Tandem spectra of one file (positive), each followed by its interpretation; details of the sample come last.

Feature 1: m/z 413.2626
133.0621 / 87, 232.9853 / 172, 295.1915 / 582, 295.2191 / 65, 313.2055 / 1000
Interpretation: Candidate ion formulas, none certain: C21H37N2O6+ (score 0.17, explains 74%). It comes off at 2.3 min.

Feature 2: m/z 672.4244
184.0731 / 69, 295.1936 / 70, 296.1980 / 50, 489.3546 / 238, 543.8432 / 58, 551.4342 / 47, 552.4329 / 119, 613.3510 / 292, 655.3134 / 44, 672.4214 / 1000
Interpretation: Ion formula probably C33H64NNaO9P+. A better scan would help confirm this. It comes off at 2.3 min.
Annotated peaks: 672.4214 = precursor | 613.3510 = C30H55NaO9P+ (loss of C3H9N) | 295.1936 = C20H25NO+•

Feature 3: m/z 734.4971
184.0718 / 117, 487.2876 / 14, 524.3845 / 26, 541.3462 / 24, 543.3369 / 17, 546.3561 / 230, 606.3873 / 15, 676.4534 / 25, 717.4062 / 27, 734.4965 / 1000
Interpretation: Candidate ion formulas, none certain: C38H73NO10P+ (score 0.12, explains 62%). It comes off at 2.3 min.

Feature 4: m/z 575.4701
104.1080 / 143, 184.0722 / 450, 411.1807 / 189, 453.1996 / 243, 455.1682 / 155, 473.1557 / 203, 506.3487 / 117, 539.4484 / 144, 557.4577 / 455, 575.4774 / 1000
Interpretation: Neutral losses: 2 H2O to 539.4484. By mass alone: 104.1080 C5H14NO+. Possible markers: 104.1080 (choline). It comes off at 2.3 min.

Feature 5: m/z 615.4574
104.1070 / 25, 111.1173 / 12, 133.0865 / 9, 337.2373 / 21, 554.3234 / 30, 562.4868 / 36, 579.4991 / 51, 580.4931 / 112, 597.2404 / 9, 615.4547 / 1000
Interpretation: Composition C36H64NaO6+; not identified further. Another ion of the same compound would help confirm this. It comes off at 2.4 min.

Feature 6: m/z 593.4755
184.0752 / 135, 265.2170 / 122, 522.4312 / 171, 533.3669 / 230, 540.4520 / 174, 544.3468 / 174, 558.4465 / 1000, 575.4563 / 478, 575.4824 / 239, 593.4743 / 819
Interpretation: Ion formula probably C36H65O6+. A better scan would help confirm this. It comes off at 2.4 min.

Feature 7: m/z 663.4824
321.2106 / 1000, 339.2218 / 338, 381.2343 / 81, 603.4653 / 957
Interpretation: Neutral losses: C2H4O2 to 603.4653. Candidate ion formulas, none certain: C36H73O6P2+ (score 0.08, explains 97%). It comes off at 2.5 min.

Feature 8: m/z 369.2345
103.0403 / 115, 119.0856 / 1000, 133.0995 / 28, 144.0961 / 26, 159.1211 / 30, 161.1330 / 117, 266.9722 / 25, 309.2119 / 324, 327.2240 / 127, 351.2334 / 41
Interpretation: Neutral losses: C2H2O to 327.2240. By mass alone: 161.1330 C12H17+, 119.0856 C9H11+. It comes off at 2.5 min.

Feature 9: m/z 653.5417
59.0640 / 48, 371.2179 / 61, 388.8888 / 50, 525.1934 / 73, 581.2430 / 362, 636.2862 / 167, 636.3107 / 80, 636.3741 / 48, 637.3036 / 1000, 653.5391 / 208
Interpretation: Ion formula probably C38H73N2O6+. Another ion of the same compound would help confirm this. Some main peaks are unassigned, so the spectrum may be mixed. It comes off at 2.6 min.

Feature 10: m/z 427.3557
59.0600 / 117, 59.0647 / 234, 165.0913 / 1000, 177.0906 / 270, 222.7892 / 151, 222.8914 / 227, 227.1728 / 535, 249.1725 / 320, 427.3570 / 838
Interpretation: Ion formula probably C29H47O2+. It comes off at 2.6 min.

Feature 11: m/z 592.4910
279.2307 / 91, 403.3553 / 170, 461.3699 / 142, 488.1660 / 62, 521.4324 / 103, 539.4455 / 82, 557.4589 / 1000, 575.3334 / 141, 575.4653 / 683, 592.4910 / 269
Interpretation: Likely formula C36H62O5 ([M+NH4]+, ion C36H66NO5+). It comes off at 2.6 min.
Annotated peaks: 592.4910 = precursor | 575.4653 = C36H63O5+ (loss of NH3) | 557.4589 = C36H61O4+ (loss of H2O + NH3) | 539.4455 = C36H59O3+ (loss of 2 H2O + NH3) | 521.4324 = C36H57O2+ (loss of H9NO3) | 403.3553 = C27H47O2+ (loss of C9H19NO3) | 279.2307 = C18H31O2+

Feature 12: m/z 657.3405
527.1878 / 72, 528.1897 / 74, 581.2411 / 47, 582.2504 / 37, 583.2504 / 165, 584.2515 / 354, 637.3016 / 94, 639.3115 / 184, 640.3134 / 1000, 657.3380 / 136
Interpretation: Neutral losses: NH3 to 640.3134. Candidate ion formulas, none certain: C41H45N4O4+ (score 0.16, explains 76%); C28H53N2O15+ (score 0.16, explains 73%). It comes off at 2.7 min.

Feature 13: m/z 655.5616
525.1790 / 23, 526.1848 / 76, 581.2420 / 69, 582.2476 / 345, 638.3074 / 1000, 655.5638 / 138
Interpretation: Ion formula probably C38H75N2O6+. Another ion of the same compound would help confirm this. Some main peaks are unassigned, so the spectrum may be mixed. It comes off at 2.9 min.

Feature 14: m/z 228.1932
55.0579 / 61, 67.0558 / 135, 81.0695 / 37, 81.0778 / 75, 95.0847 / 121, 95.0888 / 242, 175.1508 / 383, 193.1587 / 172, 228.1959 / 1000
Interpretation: Composition C13H26NO2+; not identified further. A better scan would help confirm this. It comes off at 3.0 min.

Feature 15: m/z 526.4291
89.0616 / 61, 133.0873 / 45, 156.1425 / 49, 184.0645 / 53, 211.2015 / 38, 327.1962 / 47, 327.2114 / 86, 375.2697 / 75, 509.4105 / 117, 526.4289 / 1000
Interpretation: Ion formula probably C27H60NO8+. The call may need more than this one scan. It comes off at 3.0 min.

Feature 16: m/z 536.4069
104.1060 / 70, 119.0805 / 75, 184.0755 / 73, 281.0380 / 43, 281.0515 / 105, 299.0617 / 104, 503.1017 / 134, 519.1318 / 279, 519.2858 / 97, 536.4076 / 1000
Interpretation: By mass alone: 119.0805 C4H11N2O2+, 104.1060 C5H14NO+. Possible markers: 104.1060 (choline). It comes off at 3.0 min.

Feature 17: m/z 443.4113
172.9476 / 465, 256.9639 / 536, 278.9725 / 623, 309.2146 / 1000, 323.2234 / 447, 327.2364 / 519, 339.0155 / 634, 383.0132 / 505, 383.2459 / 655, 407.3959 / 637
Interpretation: Ion formula probably C27H55O4+. A better scan would help confirm this. Some main peaks are unassigned, so the spectrum may be mixed. It comes off at 3.0 min.

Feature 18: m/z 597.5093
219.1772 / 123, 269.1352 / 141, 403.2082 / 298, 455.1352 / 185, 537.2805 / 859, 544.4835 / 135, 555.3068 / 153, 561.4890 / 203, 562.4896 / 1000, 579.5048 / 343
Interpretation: Ion formula probably C36H69O6+. A better scan would help confirm this. It comes off at 3.0 min.

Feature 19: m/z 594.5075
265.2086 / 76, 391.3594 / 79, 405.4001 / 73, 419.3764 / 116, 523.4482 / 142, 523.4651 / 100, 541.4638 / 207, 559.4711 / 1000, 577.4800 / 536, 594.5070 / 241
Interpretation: Likely formula C36H64O5 ([M+NH4]+, ion C36H68NO5+). It comes off at 3.1 min.
Annotated peaks: 594.5070 = precursor | 577.4800 = C36H65O5+ (loss of NH3) | 559.4711 = C36H63O4+ (loss of H2O + NH3) | 541.4638 = C36H61O3+ (loss of 2 H2O + NH3) | 523.4482 = C36H59O2+ (loss of H9NO3) | 419.3764 = C27H49NO2+• | 391.3594 = C26H47O2+

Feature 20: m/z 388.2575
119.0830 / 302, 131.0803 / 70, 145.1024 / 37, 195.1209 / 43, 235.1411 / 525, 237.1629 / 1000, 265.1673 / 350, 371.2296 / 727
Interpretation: Candidate ion formulas, none certain: C20H35N3NaO3+ (score 0.16, explains 89%). It comes off at 3.1 min.

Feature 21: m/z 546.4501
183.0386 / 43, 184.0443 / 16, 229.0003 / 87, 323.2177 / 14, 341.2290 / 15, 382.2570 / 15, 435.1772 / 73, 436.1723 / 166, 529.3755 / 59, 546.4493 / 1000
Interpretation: Ion formula probably C34H60NO4+. It comes off at 3.1 min.

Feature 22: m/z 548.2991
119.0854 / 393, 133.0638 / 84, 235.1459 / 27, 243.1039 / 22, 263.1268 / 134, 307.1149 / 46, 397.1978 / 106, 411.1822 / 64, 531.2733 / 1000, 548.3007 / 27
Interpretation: Likely formula C33H38O6 ([M+NH4]+, ion C33H42NO6+). It comes off at 3.1 min.
Annotated peaks: 548.3007 = precursor | 531.2733 = C33H39O6+ (loss of NH3) | 411.1822 = C24H27O6+ (loss of C9H15N) | 263.1268 = C15H19O4+ | 133.0638 = C9H9O+ | 119.0854 = C9H11+

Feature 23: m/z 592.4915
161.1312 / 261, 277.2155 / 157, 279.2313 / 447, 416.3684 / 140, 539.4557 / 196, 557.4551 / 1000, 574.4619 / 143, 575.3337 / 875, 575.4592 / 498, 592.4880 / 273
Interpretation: Ion formula probably C36H66NO5+. It comes off at 3.1 min.
Possible structures (probability): CC(C(O)C(O)C(O)C(O)C(O)CN)C1CCC2(C)C1CCC1(C)C2CCC2C3(C)CCC(C)C(C)(C)C3CCC21C as [M+H]+: 0.21 | 2-heptacosyl-2,5,7-trihydroxy-3H-chromen-4-one, CCCCCCCCCCCCCCCCCCCCCCCCCCCC1(O)CC(=O)c2c(O)cc(O)cc2O1 as [M+NH4]+: 0.03 | something else: 0.76
Annotated peaks: 592.4880 = precursor | 574.4619 = C36H62O5+• | 557.4551 = C36H61O4+ (loss of H2O + NH3) | 279.2313 = C18H31O2+ | 277.2155 = C18H29O2+

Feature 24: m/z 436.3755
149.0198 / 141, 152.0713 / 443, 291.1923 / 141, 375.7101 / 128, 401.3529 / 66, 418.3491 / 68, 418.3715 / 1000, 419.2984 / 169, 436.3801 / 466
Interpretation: Composition C27H50NO3+; not identified further. A better scan would help confirm this. It comes off at 3.2 min.

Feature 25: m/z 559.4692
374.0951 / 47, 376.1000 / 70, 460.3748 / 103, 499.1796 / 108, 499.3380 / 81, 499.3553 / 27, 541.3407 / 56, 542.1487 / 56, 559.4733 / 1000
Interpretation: Ion formula probably C36H63O4+. A better scan would help confirm this. It comes off at 3.2 min.

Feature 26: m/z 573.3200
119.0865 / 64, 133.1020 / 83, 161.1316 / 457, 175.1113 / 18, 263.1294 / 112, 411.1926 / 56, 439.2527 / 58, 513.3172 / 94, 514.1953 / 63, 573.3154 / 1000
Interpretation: By mass alone: 133.1020 C10H13+, 119.0865 C9H11+. It comes off at 3.2 min.

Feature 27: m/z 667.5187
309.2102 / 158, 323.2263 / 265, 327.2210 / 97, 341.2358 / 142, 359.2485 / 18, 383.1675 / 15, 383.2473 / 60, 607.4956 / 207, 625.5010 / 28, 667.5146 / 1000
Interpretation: Candidate ion formulas, none certain: C45H67N2O2+ (score 0.09, explains 93%). It comes off at 3.2 min.

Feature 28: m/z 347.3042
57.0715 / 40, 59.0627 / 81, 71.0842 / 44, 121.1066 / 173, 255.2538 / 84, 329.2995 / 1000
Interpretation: Ion formula probably C22H39N2O+. A better scan would help confirm this. It comes off at 3.2 min.

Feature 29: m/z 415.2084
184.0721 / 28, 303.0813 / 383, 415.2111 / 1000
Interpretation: Ion formula probably C22H32NaO6+. A better scan would help confirm this. It comes off at 3.2 min.

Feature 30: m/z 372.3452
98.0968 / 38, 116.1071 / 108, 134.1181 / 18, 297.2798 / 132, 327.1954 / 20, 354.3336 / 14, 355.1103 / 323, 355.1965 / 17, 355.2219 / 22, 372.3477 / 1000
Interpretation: Likely formula C22H45NO3 ([M+H]+, ion C22H46NO3+). It comes off at 3.4 min.

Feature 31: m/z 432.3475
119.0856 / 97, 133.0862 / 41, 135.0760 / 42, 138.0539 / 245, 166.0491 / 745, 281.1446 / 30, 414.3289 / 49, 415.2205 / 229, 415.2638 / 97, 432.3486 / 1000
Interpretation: Ion formula probably C27H46NO3+. It comes off at 3.4 min.
Annotated peaks: 432.3486 = precursor | 166.0491 = C8H8NO3+ | 138.0539 = C7H8NO2+ | 119.0856 = C9H11+

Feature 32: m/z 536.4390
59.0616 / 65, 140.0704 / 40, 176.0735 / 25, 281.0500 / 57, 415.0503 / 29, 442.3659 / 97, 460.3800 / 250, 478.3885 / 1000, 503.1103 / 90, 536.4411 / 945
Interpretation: Candidate ion formulas, none certain: C31H58N3O4+ (score 0.09, explains 65%). It comes off at 3.4 min.

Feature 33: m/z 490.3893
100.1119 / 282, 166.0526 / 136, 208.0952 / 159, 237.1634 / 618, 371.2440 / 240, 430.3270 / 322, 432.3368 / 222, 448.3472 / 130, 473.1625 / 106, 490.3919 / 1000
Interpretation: Ion formula probably C30H52NO4+. It comes off at 3.4 min.

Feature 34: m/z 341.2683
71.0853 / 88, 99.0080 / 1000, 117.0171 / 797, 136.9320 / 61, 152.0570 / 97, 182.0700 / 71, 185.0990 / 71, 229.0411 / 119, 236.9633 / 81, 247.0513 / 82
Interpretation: Ion formula probably C20H37O4+. The call may need more than this one scan. It comes off at 3.5 min.
Possible structures for C20H36O4 [M+H]+ (probability): Bis(2-ethylhexyl), CCCCC(CC)COC(=O)C=CC(=O)OCC(CC)CCCC: 0.50 | something else: 0.50
Annotated peaks: 117.0171 = C4H5O4+ | 99.0080 = C4H3O3+ | 71.0853 = C5H11+

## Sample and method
Source: Homo sapiens
Clinical group: metabolic syndrome
Time: visit 3
Material: plasma
Title: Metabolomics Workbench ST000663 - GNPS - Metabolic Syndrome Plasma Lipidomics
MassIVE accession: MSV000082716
